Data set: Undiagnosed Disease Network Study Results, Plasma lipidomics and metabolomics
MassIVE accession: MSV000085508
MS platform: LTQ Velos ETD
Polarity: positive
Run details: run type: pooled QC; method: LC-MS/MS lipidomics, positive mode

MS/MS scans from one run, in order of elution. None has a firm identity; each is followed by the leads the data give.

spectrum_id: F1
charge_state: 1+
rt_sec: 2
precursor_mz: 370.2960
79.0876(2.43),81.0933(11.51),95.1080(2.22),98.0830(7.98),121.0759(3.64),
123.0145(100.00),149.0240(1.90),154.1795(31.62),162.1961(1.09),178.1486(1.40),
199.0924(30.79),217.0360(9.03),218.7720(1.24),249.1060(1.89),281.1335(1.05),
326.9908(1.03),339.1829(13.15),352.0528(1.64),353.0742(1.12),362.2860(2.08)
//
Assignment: Ion formula probably C21H40NO4+. A better scan would help confirm this. Some main peaks are unassigned, so the spectrum may be mixed.

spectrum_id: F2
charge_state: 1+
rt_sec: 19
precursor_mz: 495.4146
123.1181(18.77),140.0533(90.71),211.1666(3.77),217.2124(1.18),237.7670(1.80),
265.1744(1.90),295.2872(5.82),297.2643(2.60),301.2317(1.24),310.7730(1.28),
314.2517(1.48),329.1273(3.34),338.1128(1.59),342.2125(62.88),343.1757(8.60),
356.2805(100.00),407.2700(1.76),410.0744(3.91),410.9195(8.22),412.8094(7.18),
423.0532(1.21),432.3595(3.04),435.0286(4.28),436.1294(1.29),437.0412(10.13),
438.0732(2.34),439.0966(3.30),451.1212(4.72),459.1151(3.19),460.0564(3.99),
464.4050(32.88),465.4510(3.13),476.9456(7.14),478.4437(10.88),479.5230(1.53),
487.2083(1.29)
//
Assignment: Ion formula probably C29H55N2O4+.

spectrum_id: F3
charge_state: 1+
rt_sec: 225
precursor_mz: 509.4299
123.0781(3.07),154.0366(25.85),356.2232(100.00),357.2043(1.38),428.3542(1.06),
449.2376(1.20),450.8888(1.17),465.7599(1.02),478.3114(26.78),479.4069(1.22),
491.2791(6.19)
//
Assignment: Ion formula probably C30H57N2O4+. A better scan would help confirm this.

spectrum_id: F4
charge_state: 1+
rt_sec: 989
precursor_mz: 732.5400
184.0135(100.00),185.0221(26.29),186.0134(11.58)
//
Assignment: Ion formula probably C40H77NO8P+. The selected precursor is its M+2 isotope peak.

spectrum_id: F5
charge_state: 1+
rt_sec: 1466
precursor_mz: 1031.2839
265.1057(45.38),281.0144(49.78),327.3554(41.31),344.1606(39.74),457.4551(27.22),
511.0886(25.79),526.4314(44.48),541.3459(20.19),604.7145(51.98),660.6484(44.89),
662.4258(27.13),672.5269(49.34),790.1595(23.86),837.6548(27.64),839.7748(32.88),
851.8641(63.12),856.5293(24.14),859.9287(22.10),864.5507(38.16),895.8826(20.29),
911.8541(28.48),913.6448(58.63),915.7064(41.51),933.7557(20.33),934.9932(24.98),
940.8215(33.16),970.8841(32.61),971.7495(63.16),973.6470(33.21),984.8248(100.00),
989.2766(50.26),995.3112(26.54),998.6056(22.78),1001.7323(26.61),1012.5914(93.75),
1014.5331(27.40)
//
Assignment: Neutral losses: HCl to 995.3112, C2H2O to 989.2766. No formula scored well. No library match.

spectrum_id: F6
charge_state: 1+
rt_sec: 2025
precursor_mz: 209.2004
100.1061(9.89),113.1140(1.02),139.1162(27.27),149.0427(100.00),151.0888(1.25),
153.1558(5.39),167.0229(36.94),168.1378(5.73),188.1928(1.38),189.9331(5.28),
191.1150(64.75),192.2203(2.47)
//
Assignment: Likely siloxane background ion. A better scan would help confirm this.

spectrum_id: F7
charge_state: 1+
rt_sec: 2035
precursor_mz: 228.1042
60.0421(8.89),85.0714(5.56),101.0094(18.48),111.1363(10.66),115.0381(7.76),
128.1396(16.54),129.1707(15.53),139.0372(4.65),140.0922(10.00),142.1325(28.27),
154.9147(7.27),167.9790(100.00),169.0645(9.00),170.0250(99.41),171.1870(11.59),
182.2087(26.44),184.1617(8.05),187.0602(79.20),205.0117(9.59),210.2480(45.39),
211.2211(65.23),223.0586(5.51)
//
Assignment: No formula scored well. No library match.
